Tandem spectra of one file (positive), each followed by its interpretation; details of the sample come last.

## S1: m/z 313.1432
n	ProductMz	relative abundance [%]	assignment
1	91.0548	77	C7H7+
2	100.1161	7
3	121.0235	7
4	149.0237	100	C8H5O3+
5	205.0860	27	C12H13O3+
6	235.2070	3
7	239.0750	6
8	271.1687	3
9	278.2154	4
10	295.2197	7
11	296.2159	4
12	313.1431	54	C19H21O4+ precursor
Annotation: [M+H]+ of C19H20O4; probably Benzyl butyl phthalate, CCCCOC(=O)c1ccccc1C(=O)OCc1ccccc1 or a near isomer. (p = 0.80). Retention time: 0.9 min.
Chance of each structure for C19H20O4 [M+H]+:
44% Benzyl butyl phthalate, CCCCOC(=O)c1ccccc1C(=O)OCc1ccccc1
56% other

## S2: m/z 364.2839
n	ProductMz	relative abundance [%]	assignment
1	88.0774	15
2	88.1130	100	C5H14N+
3	91.0546	5	C7H7+
4	181.0996	5
5	281.1347	2
6	347.0250	4
7	347.1334	6
8	364.2841	79	C22H38NO3+ precursor
Annotation: Ion formula probably C22H38NO3+. Another ion of the same compound would help confirm this. (p = 0.60). Retention time: 0.9 min.

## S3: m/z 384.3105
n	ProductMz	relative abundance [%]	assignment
1	88.1141	23
2	100.1124	44	C6H14N+
3	138.0515	11
4	187.1590	10
5	230.2431	12
6	285.1787	11
7	313.2553	24
8	321.2690	17
9	324.1949	12
10	331.2627	100	C22H35O2+ (2 H2O + NH3 lost)
11	346.0165	14
12	349.2721	89	C22H37O3+ (H2O + NH3 lost)
13	367.1891	22
14	367.2712	26
Annotation: Ion formula probably C22H42NO4+. (p = 0.86). Retention time: 0.9 min.

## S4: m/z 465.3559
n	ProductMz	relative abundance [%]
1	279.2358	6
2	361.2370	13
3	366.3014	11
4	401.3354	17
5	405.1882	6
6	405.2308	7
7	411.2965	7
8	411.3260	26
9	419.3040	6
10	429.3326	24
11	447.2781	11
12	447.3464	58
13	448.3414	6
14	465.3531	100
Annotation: Neutral losses: H2O to 447.3464, 3 H2O to 411.3260. No formula scored well. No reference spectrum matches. Retention time: 0.9 min.

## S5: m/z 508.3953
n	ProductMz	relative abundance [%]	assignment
1	205.1551	10
2	223.1656	15
3	230.2448	11
4	341.2446	8
5	377.2722	12
6	403.3601	17	C27H47O2+
7	413.3355	10
8	419.3224	10
9	427.3571	22	C29H47O2+ (CH7NO3 lost)
10	437.3446	28	C30H45O2+ (H9NO3 lost)
11	455.3458	37
12	455.3635	9
13	473.3640	100	C30H49O4+ (H2O + NH3 lost)
14	491.3789	81
Annotation: Ion formula probably C30H54NO5+. This scan alone may not settle the call. (p = 0.75). Retention time: 0.9 min.

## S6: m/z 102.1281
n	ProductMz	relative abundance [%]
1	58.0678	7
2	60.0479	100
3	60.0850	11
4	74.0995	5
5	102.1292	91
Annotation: Ion formula probably C6H16N+. Retention time: 0.9 min.

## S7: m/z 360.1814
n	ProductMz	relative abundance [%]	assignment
1	105.0340	21	C7H5O+
2	163.0752	100	C10H11O2+
3	343.1551	22	C20H23O5+ (NH3 lost)
4	360.1799	7	C20H26NO5+ precursor
Annotation: [M+NH4]+ of C20H22O5; a weak lead is Di(propylene glycol) dibenzoate, CC(COCC(C)OC(=O)c1ccccc1)OC(=O)c1ccccc1 or something close to it. (p = 0.58). Retention time: 0.9 min.
Chance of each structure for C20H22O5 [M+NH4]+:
40% Di(propylene glycol) dibenzoate, CC(COCC(C)OC(=O)c1ccccc1)OC(=O)c1ccccc1
8% 3-(3-benzoyloxypropoxy)propyl benzoate, O=C(OCCCOCCCOC(=O)c1ccccc1)c1ccccc1
4% 2-(2-benzoyloxypropoxy)propyl benzoate, CC(COC(=O)c1ccccc1)OCC(C)OC(=O)c1ccccc1
3% 2-(1-benzoyloxypropan-2-yloxy)propyl benzoate, CC(COC(=O)c1ccccc1)OC(C)COC(=O)c1ccccc1
45% other

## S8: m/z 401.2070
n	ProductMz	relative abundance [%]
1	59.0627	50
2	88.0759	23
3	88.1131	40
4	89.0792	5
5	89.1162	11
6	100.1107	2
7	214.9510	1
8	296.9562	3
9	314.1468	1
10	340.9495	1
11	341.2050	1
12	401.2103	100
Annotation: By mass alone: 88.1131 C5H14N+, 88.0759 C4H10NO+. No formula scored well. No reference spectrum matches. Retention time: 0.9 min.

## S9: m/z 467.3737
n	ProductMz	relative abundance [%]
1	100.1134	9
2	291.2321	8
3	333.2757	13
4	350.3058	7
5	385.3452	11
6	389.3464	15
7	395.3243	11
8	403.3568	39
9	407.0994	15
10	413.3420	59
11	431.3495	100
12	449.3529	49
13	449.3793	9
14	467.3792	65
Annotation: Neutral losses: 3 H2O to 413.3420, CH2O2 + H2O to 403.3568. No formula scored well. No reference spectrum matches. Retention time: 0.9 min.

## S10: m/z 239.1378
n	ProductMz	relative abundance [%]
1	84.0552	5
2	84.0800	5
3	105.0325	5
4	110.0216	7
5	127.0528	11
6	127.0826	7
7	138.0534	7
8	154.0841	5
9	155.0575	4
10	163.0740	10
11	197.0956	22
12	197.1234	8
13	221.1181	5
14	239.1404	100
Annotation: By mass alone: 84.0800 C5H10N+. Commonly read as 84.0800 (lysine or pipecolate immonium), though other structures fit. No formula scored well. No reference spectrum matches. Retention time: 1.0 min.

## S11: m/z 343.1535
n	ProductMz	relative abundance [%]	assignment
1	105.0335	23	C7H5O+
2	163.0753	100	C10H11O2+
3	343.1571	11	C20H23O5+ precursor
Annotation: [M+H]+ of C20H22O5; best candidate, uncertain: Di(propylene glycol) dibenzoate, CC(COCC(C)OC(=O)c1ccccc1)OC(=O)c1ccccc1. Class: Benzene and substituted derivatives. (p = 0.69). Retention time: 1.0 min.
Chance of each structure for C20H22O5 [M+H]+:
69% Di(propylene glycol) dibenzoate, CC(COCC(C)OC(=O)c1ccccc1)OC(=O)c1ccccc1
9% 2-(2-benzoyloxypropoxy)propyl benzoate, CC(COC(=O)c1ccccc1)OCC(C)OC(=O)c1ccccc1
8% 3-(3-benzoyloxypropoxy)propyl benzoate, O=C(OCCCOCCCOC(=O)c1ccccc1)c1ccccc1
8% 2-(1-benzoyloxypropan-2-yloxy)propyl benzoate, CC(COC(=O)c1ccccc1)OC(C)COC(=O)c1ccccc1
6% other

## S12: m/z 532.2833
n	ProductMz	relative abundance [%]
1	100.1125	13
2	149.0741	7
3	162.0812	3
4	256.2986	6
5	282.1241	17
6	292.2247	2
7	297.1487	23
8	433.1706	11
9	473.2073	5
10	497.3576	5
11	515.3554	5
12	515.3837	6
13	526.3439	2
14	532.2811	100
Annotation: By mass alone: 100.1125 C6H14N+. No formula scored well. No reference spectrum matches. Retention time: 1.0 min.

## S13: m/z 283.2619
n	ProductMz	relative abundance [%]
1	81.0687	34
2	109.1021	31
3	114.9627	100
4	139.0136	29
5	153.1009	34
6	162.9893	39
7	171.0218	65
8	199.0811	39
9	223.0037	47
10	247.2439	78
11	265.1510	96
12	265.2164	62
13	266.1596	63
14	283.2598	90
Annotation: No formula scored well. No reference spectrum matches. Retention time: 1.0 min.

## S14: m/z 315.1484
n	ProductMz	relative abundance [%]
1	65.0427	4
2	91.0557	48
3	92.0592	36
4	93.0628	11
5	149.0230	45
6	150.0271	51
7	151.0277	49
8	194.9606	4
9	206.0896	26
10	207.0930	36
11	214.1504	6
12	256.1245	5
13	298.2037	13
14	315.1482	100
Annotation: Ion formula probably C19H21O4+. What was isolated is the M+2 isotope of that ion. Retention time: 1.0 min.

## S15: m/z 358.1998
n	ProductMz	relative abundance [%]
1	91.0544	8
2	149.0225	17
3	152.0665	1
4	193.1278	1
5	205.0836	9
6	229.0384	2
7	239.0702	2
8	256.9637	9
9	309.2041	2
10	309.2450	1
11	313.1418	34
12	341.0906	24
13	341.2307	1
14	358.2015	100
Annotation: Neutral losses: C2H7N to 313.1418. By mass alone: 91.0544 C7H7+. Commonly read as 91.0544 (benzyl or tropylium), though other structures fit. No formula scored well. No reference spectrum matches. Retention time: 1.0 min.

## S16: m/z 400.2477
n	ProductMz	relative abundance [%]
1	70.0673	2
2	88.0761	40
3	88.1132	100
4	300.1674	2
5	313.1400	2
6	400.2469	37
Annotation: Tentative formulas, best first: C24H34NO4+ 0.82. Assuming C24H34NO4+: assigned ions: 88.1132 C5H14N+, 88.0761 C4H10NO+. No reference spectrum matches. Retention time: 1.0 min.

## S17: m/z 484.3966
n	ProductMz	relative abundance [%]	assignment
1	100.1121	5
2	265.2152	6	C17H29O2+
3	279.2332	6	C18H31O2+
4	291.2305	9
5	389.3476	14
6	395.3263	12
7	403.3590	64	C27H47O2+ (CH7NO3 lost)
8	407.3568	5
9	413.3422	45	C28H45O2+ (H9NO3 lost)
10	421.3695	11	C27H49O3+ (CH5NO2 lost)
11	431.3503	100	C28H47O3+ (2 H2O + NH3 lost)
12	449.3633	71	C28H49O4+ (H2O + NH3 lost)
13	467.3739	83	C28H51O5+ (NH3 lost)
14	484.3990	45	C28H54NO5+ precursor
Annotation: Ion formula probably C28H54NO5+. (p = 0.69). Retention time: 1.0 min.

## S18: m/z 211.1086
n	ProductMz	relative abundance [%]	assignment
1	80.9724	13
2	84.0430	4
3	91.0527	4
4	98.9851	100	H4O4P+
5	127.0659	7
6	128.0670	4
7	149.0603	4
8	151.0858	6
9	155.0469	8	C4H12O4P+ (C4H8 lost)
10	169.1105	29
11	170.1258	4
12	193.0997	6	C8H18O3P+ (H2O lost)
Annotation: Ion C8H20O4P+, likely [M+H]+ of C8H19O4P; structure open. Class: Organic phosphoric acids and derivatives. This scan alone may not settle the call. (p = 0.77). Retention time: 1.1 min.
Chance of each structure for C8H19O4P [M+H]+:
11% Di-n-butyl phosphate, CCCCOP(=O)(O)OCCCC
5% Octyl dihydrogen phosphate, CCCCCCCCOP(=O)(O)O
84% other

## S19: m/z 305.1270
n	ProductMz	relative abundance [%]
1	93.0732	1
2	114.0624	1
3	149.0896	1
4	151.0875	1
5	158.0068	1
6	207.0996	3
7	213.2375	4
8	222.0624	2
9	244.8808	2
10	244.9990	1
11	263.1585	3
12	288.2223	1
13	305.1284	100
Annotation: The ion is C12H27KO4P+. Another ion of the same compound would help confirm this. Retention time: 1.1 min.

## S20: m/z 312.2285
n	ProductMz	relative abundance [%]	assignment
1	80.9743	3
2	98.9849	88	H4O4P+
3	155.0466	31	C4H12O4P+
4	183.0991	3
5	211.1094	44	C8H20O4P+
6	267.1713	100	C12H28O4P+ (C2H7N lost)
7	295.1725	2
8	312.2308	37	C14H35NO4P+ precursor
Annotation: Ion C14H35NO4P+, likely [M+NH4]+ of C14H31O4P; structure open. Class: Organic phosphoric acids and derivatives. (p = 0.70). Retention time: 1.1 min.
Chance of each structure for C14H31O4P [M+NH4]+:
11% dibutyl hexyl phosphate, CCCCCCOP(=O)(OCCCC)OCCCC
4% butyl ethyl octyl phosphate, CCCCCCCCOP(=O)(OCC)OCCCC
85% other

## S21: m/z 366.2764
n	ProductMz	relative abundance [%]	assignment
1	55.0573	3
2	83.0866	10	C6H11+
3	88.0769	13
4	88.1133	37
5	98.9852	24	H4O4P+
6	100.1131	90	C6H14N+
7	155.0465	9	C4H12O4P+
8	211.1084	13	C8H20O4P+
9	265.1474	3
10	267.1720	33	C12H28O4P+ (C6H13N lost)
11	279.0904	4
12	366.2761	100	C18H41NO4P+ precursor
Annotation: Ion formula probably C18H41NO4P+. Class: Organic phosphoric acids and derivatives. (p = 0.69). Retention time: 1.1 min.

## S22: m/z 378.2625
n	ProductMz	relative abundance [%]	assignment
1	83.0865	11	C6H11+
2	100.1129	100	C6H14N+
3	111.0060	4
4	129.0191	24	C5H5O4+
5	139.0040	3
6	157.0116	4
7	185.0822	30	C9H13O4+
8	256.9638	6
9	259.1515	21
10	279.0930	12
11	279.1613	5
12	287.1436	5
13	361.2226	34
14	378.2640	68	C22H36NO4+ precursor
Annotation: Ion C22H36NO4+, likely [M+H]+ of C22H35NO4; structure open. Class: Benzene and substituted derivatives. This scan alone may not settle the call. (p = 0.79). Retention time: 1.1 min.
Chance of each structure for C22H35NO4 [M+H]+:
14% CCCCCCCCOC(=O)c1ccccc1C(=O)OCCN(CC)CC
86% other

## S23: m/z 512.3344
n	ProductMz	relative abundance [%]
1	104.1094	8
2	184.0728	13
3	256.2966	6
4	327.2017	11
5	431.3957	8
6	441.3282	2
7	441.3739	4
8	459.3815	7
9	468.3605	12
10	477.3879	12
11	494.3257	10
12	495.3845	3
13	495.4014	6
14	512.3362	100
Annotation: Ion formula probably C24H51NO8P+. This scan alone may not settle the call. Retention time: 1.1 min.

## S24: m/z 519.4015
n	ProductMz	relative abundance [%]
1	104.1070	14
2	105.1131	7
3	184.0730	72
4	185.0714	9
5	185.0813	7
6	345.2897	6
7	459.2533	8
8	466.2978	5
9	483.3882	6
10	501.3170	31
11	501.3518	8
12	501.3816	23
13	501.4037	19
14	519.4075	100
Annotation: By mass alone: 105.1131 C3H13N4+, 104.1070 C5H14NO+. Commonly read as 104.1070 (choline), though other structures fit. No formula scored well. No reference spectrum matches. Retention time: 1.2 min.

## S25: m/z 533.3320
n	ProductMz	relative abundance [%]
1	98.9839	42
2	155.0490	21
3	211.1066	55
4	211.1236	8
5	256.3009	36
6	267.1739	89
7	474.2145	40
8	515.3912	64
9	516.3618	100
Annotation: Ion formula probably C24H55O8P2+. This scan alone may not settle the call. Retention time: 1.2 min.

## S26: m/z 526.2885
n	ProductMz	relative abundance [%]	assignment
1	311.2386	1
2	354.2793	2
3	385.2740	39	C25H37O3+
4	467.2752	2
5	508.2797	10	C27H43NO6P+ (H2O lost)
6	509.3795	1
7	526.2911	100	C27H45NO7P+ precursor
Annotation: Probably LPE 22:6, C27H44NO7P, as [M+H]+. (p = 0.87). Retention time: 1.2 min.

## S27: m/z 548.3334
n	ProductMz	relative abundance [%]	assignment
1	124.9989	2
2	184.0731	47	C5H15NO4P+
3	256.2994	15	C17H38N+
4	257.3032	12
5	487.2182	2
6	505.2290	8
7	548.3345	100	C27H51NO8P+ precursor
Annotation: Ion formula probably C27H51NO8P+. This scan alone may not settle the call. (p = 0.81). Retention time: 1.3 min.

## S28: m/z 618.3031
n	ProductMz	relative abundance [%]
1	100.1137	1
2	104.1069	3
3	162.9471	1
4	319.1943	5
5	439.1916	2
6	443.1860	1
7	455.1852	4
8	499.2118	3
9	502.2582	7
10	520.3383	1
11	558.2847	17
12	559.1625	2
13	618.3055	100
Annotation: Neutral losses: C2H4O2 to 558.2847. By mass alone: 104.1069 C5H14NO+. Commonly read as 104.1069 (choline), though other structures fit. No formula scored well. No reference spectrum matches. Retention time: 1.3 min.

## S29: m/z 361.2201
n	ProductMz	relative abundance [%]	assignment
1	68.9996	4
2	105.0289	6
3	111.0094	22
4	129.0185	77	C5H5O4+
5	139.0023	16
6	157.0110	6
7	163.0762	4	C10H11O2+
8	164.0826	4
9	185.0818	100	C9H13O4+
10	240.9835	22
11	259.1551	57	C13H23O5+
12	301.2048	13
13	320.1754	4
14	361.2216	58	C18H33O7+ precursor
Annotation: [M+H]+ of C18H32O7, probably Tributyl citrate, CCCCOC(=O)CC(O)(CC(=O)OCCCC)C(=O)OCCCC. (p = 0.88). Retention time: 1.4 min.
Chance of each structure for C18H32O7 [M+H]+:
88% Tributyl citrate, CCCCOC(=O)CC(O)(CC(=O)OCCCC)C(=O)OCCCC
12% other

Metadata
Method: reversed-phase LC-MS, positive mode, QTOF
Run type: pooled QC
Study: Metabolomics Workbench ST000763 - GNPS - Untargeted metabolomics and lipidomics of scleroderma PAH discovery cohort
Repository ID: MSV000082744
